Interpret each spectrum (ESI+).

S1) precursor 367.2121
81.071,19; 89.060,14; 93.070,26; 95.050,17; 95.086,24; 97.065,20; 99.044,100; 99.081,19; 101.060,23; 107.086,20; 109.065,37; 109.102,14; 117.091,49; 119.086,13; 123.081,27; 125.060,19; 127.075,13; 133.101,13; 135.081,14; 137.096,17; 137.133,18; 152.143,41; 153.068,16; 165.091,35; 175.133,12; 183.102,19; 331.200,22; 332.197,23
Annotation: Ion C20H31O6+, likely [M+H]+ of C20H30O6; structure open. A better scan would help confirm this. It comes off at 3.4 min.
Assigned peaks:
183.102 C10H15O3+
175.133 C9H19O3+
165.091 C10H13O2+
137.133 C10H17+
137.096 C9H13O+
135.081 C9H11O+
127.075 C7H11O2+
125.060 C7H9O2+
123.081 C8H11O+
119.086 C9H11+
117.091 C6H13O2+
109.102 C8H13+
109.065 C7H9O+
107.086 C8H11+
101.060 C5H9O2+
99.081 C6H11O+
99.044 C5H7O2+
97.065 C6H9O+
95.086 C7H11+
95.050 C6H7O+
93.070 C7H9+
89.060 C4H9O2+
81.071 C6H9+

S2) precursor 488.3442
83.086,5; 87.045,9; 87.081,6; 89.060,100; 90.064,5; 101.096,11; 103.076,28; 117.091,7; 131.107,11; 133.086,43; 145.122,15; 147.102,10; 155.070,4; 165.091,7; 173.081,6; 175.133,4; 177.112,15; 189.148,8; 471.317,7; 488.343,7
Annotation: Ion C22H50NO10+, likely [M+NH4]+ of C22H46O10; structure open. Likely class: Organooxygen compounds. It comes off at 3.4 min.
Assigned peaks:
488.343 C22H50NO10+ precursor
471.317 C22H47O10+
189.148 C10H21O3+
175.133 C9H19O3+
173.081 C8H13O4+
165.091 C10H13O2+
155.070 C8H11O3+
147.102 C7H15O3+
145.122 C8H17O2+
131.107 C7H15O2+
117.091 C6H13O2+
103.076 C5H11O2+
101.096 C6H13O+
89.060 C4H9O2+
87.081 C5H11O+
87.045 C4H7O2+
83.086 C6H11+

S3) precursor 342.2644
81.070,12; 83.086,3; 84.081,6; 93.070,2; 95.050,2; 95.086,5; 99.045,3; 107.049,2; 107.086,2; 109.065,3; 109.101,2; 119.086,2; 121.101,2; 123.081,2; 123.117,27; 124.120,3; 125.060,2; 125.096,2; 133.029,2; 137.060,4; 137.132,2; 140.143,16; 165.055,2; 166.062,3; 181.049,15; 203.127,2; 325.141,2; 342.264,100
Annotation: Best ion formula, uncertain: C19H36NO4+. It comes off at 3.3 min.
Assigned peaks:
342.264 C19H36NO4+ precursor
166.062 C9H10O3+•
165.055 C9H9O3+
140.143 C9H18N+
137.132 C10H17+
137.060 C8H9O2+
133.029 C8H5O2+
125.096 C8H13O+
125.060 C7H9O2+
123.117 C9H15+
123.081 C8H11O+
121.101 C9H13+
119.086 C9H11+
109.101 C8H13+
109.065 C7H9O+
107.086 C8H11+
107.049 C7H7O+
99.045 C5H7O2+
95.086 C7H11+
95.050 C6H7O+
93.070 C7H9+
84.081 C5H10N+
83.086 C6H11+
81.070 C6H9+

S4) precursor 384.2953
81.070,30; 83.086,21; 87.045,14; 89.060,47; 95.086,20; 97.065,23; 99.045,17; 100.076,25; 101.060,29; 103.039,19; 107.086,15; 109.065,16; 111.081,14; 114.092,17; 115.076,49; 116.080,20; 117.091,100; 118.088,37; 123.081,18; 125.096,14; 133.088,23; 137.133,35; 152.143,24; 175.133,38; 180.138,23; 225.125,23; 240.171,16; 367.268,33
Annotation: Best ion formula, uncertain: C18H42NO7+. A better scan would help confirm this. It comes off at 3.3 min.
Assigned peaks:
180.138 C11H18NO+
175.133 C9H19O3+
152.143 C10H18N+
137.133 C10H17+
125.096 C8H13O+
123.081 C8H11O+
117.091 C6H13O2+
115.076 C6H11O2+
111.081 C7H11O+
109.065 C7H9O+
107.086 C8H11+
103.039 C4H7O3+
101.060 C5H9O2+
99.045 C5H7O2+
97.065 C6H9O+
95.086 C7H11+
89.060 C4H9O2+
87.045 C4H7O2+
83.086 C6H11+
81.070 C6H9+

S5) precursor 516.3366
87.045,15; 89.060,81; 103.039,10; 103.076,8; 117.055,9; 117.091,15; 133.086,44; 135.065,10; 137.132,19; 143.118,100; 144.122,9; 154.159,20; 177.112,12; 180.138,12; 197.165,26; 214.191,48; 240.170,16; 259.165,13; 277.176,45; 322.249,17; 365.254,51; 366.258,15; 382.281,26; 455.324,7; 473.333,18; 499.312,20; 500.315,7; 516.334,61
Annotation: Mass differences fit NH3 to 499.312, HNCO to 473.333. Small ions: 154.159 C10H20N+, 143.118 C7H15N2O+, 137.132 C10H17+, 117.091 C6H13O2+, 117.055 C5H9O3+, 103.076 C5H11O2+, 103.039 C4H7O3+, 89.060 C4H9O2+, 87.045 C4H7O2+. Possible markers: 89.060 (polyethylene glycol unit). It comes off at 3.4 min.

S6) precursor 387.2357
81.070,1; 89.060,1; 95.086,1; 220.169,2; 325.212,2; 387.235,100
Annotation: The ion is C18H36NaO7+. This ion alone may not settle the call. It comes off at 3.3 min.

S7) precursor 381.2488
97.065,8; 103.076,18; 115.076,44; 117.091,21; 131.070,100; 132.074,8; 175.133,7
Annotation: Best ion formula, uncertain: C18H37O8+. This ion alone may not settle the call. It comes off at 3.3 min.
Assigned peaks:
175.133 C9H19O3+
131.070 C6H11O3+
117.091 C6H13O2+
115.076 C6H11O2+
103.076 C5H11O2+
97.065 C6H9O+

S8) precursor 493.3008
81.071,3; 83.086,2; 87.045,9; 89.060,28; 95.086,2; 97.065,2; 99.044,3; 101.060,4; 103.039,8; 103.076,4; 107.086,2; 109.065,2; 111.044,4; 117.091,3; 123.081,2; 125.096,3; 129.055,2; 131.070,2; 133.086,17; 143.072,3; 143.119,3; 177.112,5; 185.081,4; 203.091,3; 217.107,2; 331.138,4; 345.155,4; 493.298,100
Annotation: Best ion formula, uncertain: C22H46NaO10+. This ion alone may not settle the call. It comes off at 3.4 min.
Assigned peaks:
493.298 C22H46NaO10+ precursor
217.107 C10H17O5+
203.091 C9H15O5+
185.081 C9H13O4+
131.070 C6H11O3+
129.055 C6H9O3+
125.096 C8H13O+
123.081 C8H11O+
117.091 C6H13O2+
111.044 C6H7O2+
109.065 C7H9O+
107.086 C8H11+
103.076 C5H11O2+
103.039 C4H7O3+
101.060 C5H9O2+
99.044 C5H7O2+
97.065 C6H9O+
95.086 C7H11+
89.060 C4H9O2+
87.045 C4H7O2+
83.086 C6H11+
81.071 C6H9+

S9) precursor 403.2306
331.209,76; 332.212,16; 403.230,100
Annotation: Ion C18H36NaO8+, likely [M+Na]+ of C18H36O8; structure open. It comes off at 3.3 min.
Assigned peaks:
403.230 C18H36NaO8+ precursor
331.209 C15H32NaO6+
Candidates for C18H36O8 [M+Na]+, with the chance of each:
CC(O)COC(C)COC(C)COC(C)COC(C)COCCC(=O)O (0.30)
CCC(C)COCCOCCOCCOCCOCCOCCC(=O)O (0.12)
CC(O)COC(C)COC(C)COC(C)COC(C)COC(C)C(=O)O (in silico) (0.03)
none of these (0.55)

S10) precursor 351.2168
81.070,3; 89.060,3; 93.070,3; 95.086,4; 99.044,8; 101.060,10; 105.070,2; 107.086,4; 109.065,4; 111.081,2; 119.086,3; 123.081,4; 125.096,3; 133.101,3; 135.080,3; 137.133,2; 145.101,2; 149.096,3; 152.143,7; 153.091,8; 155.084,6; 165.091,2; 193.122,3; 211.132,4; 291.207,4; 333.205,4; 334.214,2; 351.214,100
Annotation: Tentative formulas, best first: C20H31O5+ (74% of fragment height). Assuming C20H31O5+: peaks explained: 211.132 C12H19O3+, 193.122 C12H17O2+, 165.091 C10H13O2+, 153.091 C9H13O2+, 149.096 C10H13O+, 145.101 C11H13+, 137.133 C10H17+, 135.080 C9H11O+, 125.096 C8H13O+, 123.081 C8H11O+, 119.086 C9H11+, 111.081 C7H11O+, 109.065 C7H9O+, 107.086 C8H11+, 105.070 C8H9+, 101.060 C5H9O2+, 99.044 C5H7O2+, 95.086 C7H11+, 93.070 C7H9+, 81.070 C6H9+. It comes off at 3.3 min.

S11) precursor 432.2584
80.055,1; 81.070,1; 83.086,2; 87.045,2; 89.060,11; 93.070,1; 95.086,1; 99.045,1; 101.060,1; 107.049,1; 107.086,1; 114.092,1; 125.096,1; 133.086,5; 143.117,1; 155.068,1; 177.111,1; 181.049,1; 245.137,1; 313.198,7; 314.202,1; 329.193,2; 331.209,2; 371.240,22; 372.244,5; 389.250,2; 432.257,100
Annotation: Small ions: 125.096 C8H13O+, 114.092 C6H12NO+, 101.060 C5H9O2+, 89.060 C4H9O2+, 87.045 C4H7O2+, 83.086 C6H11+, 81.070 C6H9+. Possible markers: 89.060 (polyethylene glycol unit). It comes off at 3.3 min.

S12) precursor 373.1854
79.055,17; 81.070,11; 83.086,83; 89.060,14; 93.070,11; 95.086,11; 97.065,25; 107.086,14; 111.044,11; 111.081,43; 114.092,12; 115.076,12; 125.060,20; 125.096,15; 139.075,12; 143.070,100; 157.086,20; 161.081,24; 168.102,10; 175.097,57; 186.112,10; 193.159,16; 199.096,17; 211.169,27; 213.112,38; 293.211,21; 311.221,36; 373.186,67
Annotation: Ion C18H29O8+, likely [M+H]+ of C18H28O8; structure open. It comes off at 3.3 min.
Assigned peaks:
373.186 C18H29O8+ precursor
213.112 C11H17O4+
211.169 C13H23O2+
199.096 C10H15O4+
193.159 C13H21O+
175.097 C8H15O4+
161.081 C7H13O4+
157.086 C8H13O3+
143.070 C7H11O3+
139.075 C8H11O2+
125.096 C8H13O+
125.060 C7H9O2+
115.076 C6H11O2+
111.081 C7H11O+
111.044 C6H7O2+
107.086 C8H11+
97.065 C6H9O+
95.086 C7H11+
93.070 C7H9+
89.060 C4H9O2+
83.086 C6H11+
81.070 C6H9+
79.055 C6H7+

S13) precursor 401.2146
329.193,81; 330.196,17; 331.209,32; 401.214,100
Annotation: Best ion formula, uncertain: C18H34NaO8+. It comes off at 3.4 min.
Assigned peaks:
401.214 C18H34NaO8+ precursor
331.209 C15H32NaO6+
329.193 C15H30NaO6+

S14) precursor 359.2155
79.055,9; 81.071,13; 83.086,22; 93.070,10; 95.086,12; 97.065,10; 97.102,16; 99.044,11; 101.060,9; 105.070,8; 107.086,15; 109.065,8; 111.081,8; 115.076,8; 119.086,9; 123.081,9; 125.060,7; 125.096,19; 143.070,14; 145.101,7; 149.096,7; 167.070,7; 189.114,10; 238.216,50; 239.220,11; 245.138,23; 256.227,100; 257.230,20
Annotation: Small ions: 149.096 C10H13O+, 145.101 C11H13+, 143.070 C7H11O3+, 125.096 C8H13O+, 125.060 C7H9O2+, 123.081 C8H11O+, 119.086 C9H11+, 115.076 C6H11O2+, 111.081 C7H11O+, 109.065 C7H9O+, 107.086 C8H11+, 105.070 C8H9+, 101.060 C5H9O2+, 99.044 C5H7O2+, 97.102 C7H13+, 97.065 C6H9O+, 95.086 C7H11+, 93.070 C7H9+, 83.086 C6H11+, 81.071 C6H9+, 79.055 C6H7+. It comes off at 3.4 min.

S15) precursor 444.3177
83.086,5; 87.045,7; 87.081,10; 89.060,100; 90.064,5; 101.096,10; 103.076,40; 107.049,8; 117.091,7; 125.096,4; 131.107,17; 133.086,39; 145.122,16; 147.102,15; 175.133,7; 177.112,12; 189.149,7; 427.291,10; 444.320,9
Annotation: Ion C20H46NO9+, likely [M+NH4]+ of C20H42O9; structure open. It comes off at 3.3 min.
Assigned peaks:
444.320 C20H46NO9+ precursor
427.291 C20H43O9+
189.149 C10H21O3+
175.133 C9H19O3+
147.102 C7H15O3+
145.122 C8H17O2+
131.107 C7H15O2+
125.096 C8H13O+
117.091 C6H13O2+
107.049 C7H7O+
103.076 C5H11O2+
101.096 C6H13O+
89.060 C4H9O2+
87.081 C5H11O+
87.045 C4H7O2+
83.086 C6H11+

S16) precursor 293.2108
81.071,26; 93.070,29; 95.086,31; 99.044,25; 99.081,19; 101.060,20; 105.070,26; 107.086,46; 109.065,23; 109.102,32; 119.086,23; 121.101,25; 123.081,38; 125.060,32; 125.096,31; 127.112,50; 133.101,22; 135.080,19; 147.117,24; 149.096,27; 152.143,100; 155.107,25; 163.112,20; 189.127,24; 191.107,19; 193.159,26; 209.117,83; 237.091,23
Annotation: The ion is C18H29O3+. It comes off at 3.4 min.
Assigned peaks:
209.117 C12H17O3+
193.159 C13H21O+
191.107 C12H15O2+
189.127 C13H17O+
163.112 C11H15O+
155.107 C9H15O2+
149.096 C10H13O+
147.117 C11H15+
135.080 C9H11O+
127.112 C8H15O+
125.096 C8H13O+
125.060 C7H9O2+
123.081 C8H11O+
121.101 C9H13+
119.086 C9H11+
109.102 C8H13+
109.065 C7H9O+
107.086 C8H11+
105.070 C8H9+
101.060 C5H9O2+
99.081 C6H11O+
99.044 C5H7O2+
95.086 C7H11+
93.070 C7H9+
81.071 C6H9+

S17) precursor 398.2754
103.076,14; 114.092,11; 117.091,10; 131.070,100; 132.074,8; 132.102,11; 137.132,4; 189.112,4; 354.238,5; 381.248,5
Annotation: Best ion formula, uncertain: C18H40NO8+. It comes off at 3.3 min.
Assigned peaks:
381.248 C18H37O8+
189.112 C9H17O4+
137.132 C10H17+
131.070 C6H11O3+
117.091 C6H13O2+
103.076 C5H11O2+

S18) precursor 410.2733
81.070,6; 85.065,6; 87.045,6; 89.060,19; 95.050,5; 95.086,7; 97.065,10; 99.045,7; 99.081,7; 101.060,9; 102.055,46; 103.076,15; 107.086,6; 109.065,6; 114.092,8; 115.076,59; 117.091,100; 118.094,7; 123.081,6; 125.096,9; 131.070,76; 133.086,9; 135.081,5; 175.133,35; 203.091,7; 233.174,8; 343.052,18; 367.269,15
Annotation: Mass differences fit HNCO to 367.269. Small ions: 131.070 C6H11O3+, 125.096 C8H13O+, 123.081 C8H11O+, 117.091 C6H13O2+, 115.076 C6H11O2+, 114.092 C6H12NO+, 109.065 C7H9O+, 107.086 C8H11+, 103.076 C5H11O2+, 102.055 C4H8NO2+, 101.060 C5H9O2+, 99.081 C6H11O+, 99.045 C5H7O2+, 97.065 C6H9O+, 95.086 C7H11+, 95.050 C6H7O+, 89.060 C4H9O2+, 87.045 C4H7O2+, 85.065 C5H9O+, 81.070 C6H9+. Possible markers: 89.060 (polyethylene glycol unit). Tentative formulas, best first: C19H40NO8+ (89% of fragment height). It comes off at 3.3 min.

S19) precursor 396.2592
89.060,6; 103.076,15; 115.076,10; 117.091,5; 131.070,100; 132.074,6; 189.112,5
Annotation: Best ion formula, uncertain: C18H38NO8+. It comes off at 3.4 min.
Assigned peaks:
189.112 C9H17O4+
131.070 C6H11O3+
117.091 C6H13O2+
115.076 C6H11O2+
103.076 C5H11O2+
89.060 C4H9O2+

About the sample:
Sample origin: Homo sapiens
Acquired on: Q Exactive
Preparation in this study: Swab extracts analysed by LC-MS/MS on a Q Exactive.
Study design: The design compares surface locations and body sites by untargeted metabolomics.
Sample metadata: material: skin swab; area: left
Dataset: MS Human habitat Group 3
MassIVE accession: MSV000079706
